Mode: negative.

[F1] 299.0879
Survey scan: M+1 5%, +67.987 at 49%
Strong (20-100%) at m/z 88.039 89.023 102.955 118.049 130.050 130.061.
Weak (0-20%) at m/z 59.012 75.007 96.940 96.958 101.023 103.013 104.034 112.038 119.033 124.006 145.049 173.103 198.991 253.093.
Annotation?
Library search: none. Ranked ion formulas (unconfirmed): C12H15N2O7- (score 0.66, explains 81%). If right, neutral C12H16N2O7, [M-H]-. If C12H15N2O7-: fragment formulas: 145.049 C6H9O4-, 130.050 C5H8NO3-, 119.033 C4H7O4-, 118.049 C4H8NO3-, 112.038 C5H6NO2-, 104.034 C3H6NO3-, 103.013 C2H3N2O3-, 101.023 C4H5O3-, 89.023 C3H5O3-, 88.039 C3H6NO2-, 75.007 C2H3O3-, 59.012 C2H3O2-. RT 1.6 min. Collision energy 30.

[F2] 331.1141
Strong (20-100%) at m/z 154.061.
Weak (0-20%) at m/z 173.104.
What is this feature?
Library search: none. Ranked ion formulas (unconfirmed): C14H23N2O3S2- (score 0.08, explains 83%). RT 1.6 min. Collision energy 30.

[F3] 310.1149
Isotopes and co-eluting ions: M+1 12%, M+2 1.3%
Strong (20-100%) at m/z 89.023 [C3H5O3-] 130.050 [C5H8NO3-].
Weak (0-20%) at m/z 88.039 [C3H6NO2-] 101.023 [C4H5O3-] 119.034 [C4H7O4-] 173.103.
What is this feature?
Ion formula probably C11H20NO9-. Confidence 0.70. RT 1.6 min. Collision energy 30.

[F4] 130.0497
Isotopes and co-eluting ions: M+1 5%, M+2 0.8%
Strong (20-100%) at m/z 88.039 [C3H6NO2-].
Weak (0-20%) at m/z 130.050 [C5H8NO3- precursor].
What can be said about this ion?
Likely formula C5H9NO3 ([M-H]-, ion C5H8NO3-). Class: Carboxylic acids and derivatives. This scan alone may not settle the call. Confidence 0.92. RT 1.6 min. Collision energy 30.
Candidates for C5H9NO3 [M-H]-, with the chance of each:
- 4-hydroxyproline, O=C(O)C1CC(O)CN1 (0.44)
- N-acetylalanine, CC(=O)NC(C)C(=O)O (0.08)
- 2-(2-hydroxyprop-2-enylamino)acetic acid, C=C(O)CNCC(=O)O (0.04)
- 3-hydroxy-1-methylazetidine-2-carboxylic acid, CN1CC(O)C1C(=O)O (0.03)
- something else (0.41)

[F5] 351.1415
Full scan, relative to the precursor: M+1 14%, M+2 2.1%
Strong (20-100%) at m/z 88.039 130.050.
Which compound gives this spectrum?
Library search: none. No confident formula. Fragments with one fitting formula: 88.039 C3H6NO2-. RT 1.6 min. Collision energy 30.

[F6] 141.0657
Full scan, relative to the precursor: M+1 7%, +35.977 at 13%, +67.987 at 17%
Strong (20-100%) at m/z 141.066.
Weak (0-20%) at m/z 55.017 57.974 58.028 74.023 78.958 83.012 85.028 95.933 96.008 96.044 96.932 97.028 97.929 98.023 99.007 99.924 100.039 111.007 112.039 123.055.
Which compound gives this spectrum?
Ion formula probably C6H9N2O2-. Another ion of the same compound would help confirm this. RT 1.6 min. Collision energy 30.

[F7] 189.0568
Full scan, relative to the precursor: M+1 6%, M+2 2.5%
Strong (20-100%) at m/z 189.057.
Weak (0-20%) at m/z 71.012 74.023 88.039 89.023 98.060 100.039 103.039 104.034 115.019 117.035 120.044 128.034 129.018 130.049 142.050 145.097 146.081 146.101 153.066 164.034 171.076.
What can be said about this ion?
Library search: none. No confident formula. Fragments with one fitting formula: 103.039 C4H7O3-, 89.023 C3H5O3-, 71.012 C3H3O2-. RT 1.6 min. Collision energy 30.

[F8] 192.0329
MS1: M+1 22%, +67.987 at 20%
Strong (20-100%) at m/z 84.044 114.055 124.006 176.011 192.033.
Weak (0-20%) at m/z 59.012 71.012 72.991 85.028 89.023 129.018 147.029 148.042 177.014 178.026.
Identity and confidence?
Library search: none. No confident formula. Fragments with one fitting formula: 89.023 C3H5O3-, 72.991 C2HO3-, 71.012 C3H3O2-, 59.012 C2H3O2-. RT 1.6 min. Collision energy 30.

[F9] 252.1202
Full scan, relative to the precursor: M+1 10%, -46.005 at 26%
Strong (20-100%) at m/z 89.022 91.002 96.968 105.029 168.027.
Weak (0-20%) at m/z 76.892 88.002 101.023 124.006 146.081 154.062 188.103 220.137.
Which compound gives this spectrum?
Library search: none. Ranked ion formulas (unconfirmed): C13H18NO4- (score 0.33, explains 68%). Precursor loses CH2O2 + H2O to 188.103. Fragments with one fitting formula: 146.081 C6H12NO3-, 89.022 C3H5O3-. RT 1.6 min. Collision energy 30.

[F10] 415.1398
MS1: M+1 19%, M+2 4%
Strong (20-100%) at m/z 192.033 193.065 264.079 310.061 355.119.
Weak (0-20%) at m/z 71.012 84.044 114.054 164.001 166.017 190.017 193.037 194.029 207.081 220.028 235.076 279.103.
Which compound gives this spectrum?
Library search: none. No confident formula. Precursor loses C2H4O2 to 355.119, C6H12O6 to 235.076. Fragments with one fitting formula: 71.012 C3H3O2-. RT 1.7 min. Collision energy 30.

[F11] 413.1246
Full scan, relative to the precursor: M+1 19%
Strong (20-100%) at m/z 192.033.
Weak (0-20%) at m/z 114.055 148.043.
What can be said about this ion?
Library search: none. No confident formula. RT 1.7 min. Collision energy 30.

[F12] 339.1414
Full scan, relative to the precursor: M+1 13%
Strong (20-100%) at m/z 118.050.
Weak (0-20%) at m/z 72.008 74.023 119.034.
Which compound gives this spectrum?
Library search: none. Ranked ion formulas (unconfirmed): C12H23N2O9- (score 0.25, explains 96%). Fragments with one fitting formula: 118.050 C4H8NO3-, 72.008 C2H2NO2-. RT 1.7 min. Collision energy 30.

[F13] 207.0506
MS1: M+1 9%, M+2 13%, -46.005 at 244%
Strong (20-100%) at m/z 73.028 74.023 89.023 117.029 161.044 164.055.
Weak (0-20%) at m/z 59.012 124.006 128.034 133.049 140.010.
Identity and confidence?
Composition C7H11O7-; not identified further. Some main peaks are unassigned, so the spectrum may be mixed. RT 1.7 min. Collision energy 30.

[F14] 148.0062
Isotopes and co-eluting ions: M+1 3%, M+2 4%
Strong (20-100%) at m/z 59.012 [C2H3O2-] 70.028 [C3H4NO-].
Weak (0-20%) at m/z 57.033 [C3H5O-] 71.012 [C3H3O2-] 75.007 [C2H3O3-] 89.023 [C3H5O3-] 120.011 [C3H6NO2S-] 120.065 129.018 148.006 [C4H6NO3S- precursor].
What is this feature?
Ion formula probably C4H6NO3S-. Confidence 0.44. RT 1.7 min. Collision energy 30.

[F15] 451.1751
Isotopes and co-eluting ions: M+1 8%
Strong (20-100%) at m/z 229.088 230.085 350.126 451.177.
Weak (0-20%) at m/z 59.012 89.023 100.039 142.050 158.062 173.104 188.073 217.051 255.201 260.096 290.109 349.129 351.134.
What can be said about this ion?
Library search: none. Ranked ion formulas (unconfirmed): C18H31N2O9S- (score 0.09, explains 100%). Fragments with one fitting formula: 89.023 C3H5O3-, 59.012 C2H3O2-. RT 1.7 min. Collision energy 30.

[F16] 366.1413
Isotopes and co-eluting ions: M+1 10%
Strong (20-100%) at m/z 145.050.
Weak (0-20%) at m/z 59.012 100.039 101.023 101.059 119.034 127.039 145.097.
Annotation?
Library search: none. Ranked ion formulas (unconfirmed): C13H25N3O7P- (score 0.08, explains 96%). Fragments with one fitting formula: 59.012 C2H3O2-. RT 1.7 min. Collision energy 30.

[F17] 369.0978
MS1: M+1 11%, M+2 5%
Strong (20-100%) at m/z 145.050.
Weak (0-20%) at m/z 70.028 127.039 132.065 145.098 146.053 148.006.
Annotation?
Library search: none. No confident formula. Fragments with one fitting formula: 70.028 C3H4NO-. RT 1.7 min. Collision energy 30.

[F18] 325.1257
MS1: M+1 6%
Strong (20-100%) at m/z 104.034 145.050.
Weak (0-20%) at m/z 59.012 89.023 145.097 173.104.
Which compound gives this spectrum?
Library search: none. No confident formula. Fragments with one fitting formula: 104.034 C3H6NO3-, 89.023 C3H5O3-. RT 1.7 min. Collision energy 30.

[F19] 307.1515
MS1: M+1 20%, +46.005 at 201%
Strong (20-100%) at m/z 57.974 145.097 [C6H13N2O2- (*NCCCCC(N)C(=O)O)].
Weak (0-20%) at m/z 87.007 [C3H3O3-] 101.023 [C4H5O3-] 128.034 [C5H6NO3-] 145.049 [C6H9O4-] 145.060 [C5H9N2O3-] 217.119 [C9H17N2O4- (*C(O)C(=O)CNCCCCC(N)C(=O)O)].
What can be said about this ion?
Likely fructosyl-lysine, NC(CCCCNCC(=O)C(O)C(O)C(O)CO)C(=O)O (C12H24N2O7, [M-H]-). Class: Carboxylic acids and derivatives. Confidence 0.79. RT 1.7 min. Collision energy 30.
Candidates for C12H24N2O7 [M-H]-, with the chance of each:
- fructosyl-lysine, NC(CCCCNCC(=O)C(O)C(O)C(O)CO)C(=O)O (0.79)
- something else (0.21)

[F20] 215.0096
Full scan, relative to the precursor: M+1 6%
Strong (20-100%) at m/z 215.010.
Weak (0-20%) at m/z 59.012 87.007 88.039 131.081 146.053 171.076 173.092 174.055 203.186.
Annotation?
Ion formula probably C7H7N2O4S-. Another ion of the same compound would help confirm this. RT 1.7 min. Collision energy 30.

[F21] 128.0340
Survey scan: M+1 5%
Strong (20-100%) at m/z 128.034 [C5H6NO3- precursor].
Weak (0-20%) at m/z 57.033 [C3H5O-] 82.028 [C4H4NO-] 83.048 84.044 [C4H6NO-] 85.028 [C4H5O2-] 101.023 [C4H5O3-].
What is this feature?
Ion formula probably C5H6NO3-. This scan alone may not settle the call. Confidence 0.90. RT 1.7 min. Collision energy 30.

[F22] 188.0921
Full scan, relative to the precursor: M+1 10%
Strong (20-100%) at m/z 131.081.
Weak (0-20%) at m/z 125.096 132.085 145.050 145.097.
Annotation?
Ion formula probably C8H14NO4-. This scan alone may not settle the call. Some main peaks are unassigned, so the spectrum may be mixed. RT 1.7 min. Collision energy 30.

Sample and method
Species: Mus musculus
Instrument: Thermo Q Exactive Orbitrap
This injection: material: kidney; treatment: unilateral ischemia-reperfusion (UIR); strain: C57BL/6; time: day 21 after surgery; method: negative mode; fg-4592(10 mg/kg): 10
Study: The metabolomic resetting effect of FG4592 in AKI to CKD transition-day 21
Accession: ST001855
